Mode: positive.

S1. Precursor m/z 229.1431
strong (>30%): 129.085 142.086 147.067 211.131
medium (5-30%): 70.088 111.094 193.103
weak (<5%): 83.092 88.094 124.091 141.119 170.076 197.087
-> Ion formula probably C12H21O4+. This scan alone may not settle the call. Some main peaks are unassigned, so the spectrum may be mixed. tR 4.1 min.

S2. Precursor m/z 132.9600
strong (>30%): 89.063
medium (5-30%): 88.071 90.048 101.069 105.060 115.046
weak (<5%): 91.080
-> Likely inorganic or metal-containing ion. This scan alone may not settle the call. Confidence 0.78. tR 4.1 min.

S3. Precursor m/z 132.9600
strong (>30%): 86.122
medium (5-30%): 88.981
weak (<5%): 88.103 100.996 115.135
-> Likely inorganic or metal-containing ion. This scan alone may not settle the call. Confidence 0.78. tR 4.2 min.

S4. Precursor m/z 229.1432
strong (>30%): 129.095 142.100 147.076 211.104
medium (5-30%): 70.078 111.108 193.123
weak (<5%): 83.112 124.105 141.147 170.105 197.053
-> Ion formula probably C12H21O4+. This scan alone may not settle the call. Some main peaks are unassigned, so the spectrum may be mixed. tR 4.2 min.

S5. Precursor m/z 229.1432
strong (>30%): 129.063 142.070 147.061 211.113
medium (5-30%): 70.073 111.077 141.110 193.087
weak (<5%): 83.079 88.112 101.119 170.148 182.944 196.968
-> The ion is C12H21O4+. This scan alone may not settle the call. Some main peaks are unassigned, so the spectrum may be mixed. tR 4.2 min.

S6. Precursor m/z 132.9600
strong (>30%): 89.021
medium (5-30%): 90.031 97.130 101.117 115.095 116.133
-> Likely inorganic or metal-containing ion. This scan alone may not settle the call. Confidence 0.78. tR 4.2 min.

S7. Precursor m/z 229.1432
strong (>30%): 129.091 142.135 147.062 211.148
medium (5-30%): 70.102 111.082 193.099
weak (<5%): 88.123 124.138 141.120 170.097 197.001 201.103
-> The ion is C12H21O4+. This scan alone may not settle the call. Some main peaks are unassigned, so the spectrum may be mixed. tR 4.2 min.

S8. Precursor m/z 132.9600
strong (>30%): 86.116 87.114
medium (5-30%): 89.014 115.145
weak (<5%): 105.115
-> Likely inorganic or metal-containing ion. This scan alone may not settle the call. Confidence 0.78. tR 4.2 min.

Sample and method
Source: Homo sapiens
Mass spectrometer: LTQ Orbitrap Velos (Thermo Scientific)
Study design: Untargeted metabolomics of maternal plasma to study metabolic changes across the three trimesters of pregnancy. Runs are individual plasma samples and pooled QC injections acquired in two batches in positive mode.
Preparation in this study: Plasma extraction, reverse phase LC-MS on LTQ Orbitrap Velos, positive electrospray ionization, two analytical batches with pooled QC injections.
Sample metadata: material: maternal plasma
Study: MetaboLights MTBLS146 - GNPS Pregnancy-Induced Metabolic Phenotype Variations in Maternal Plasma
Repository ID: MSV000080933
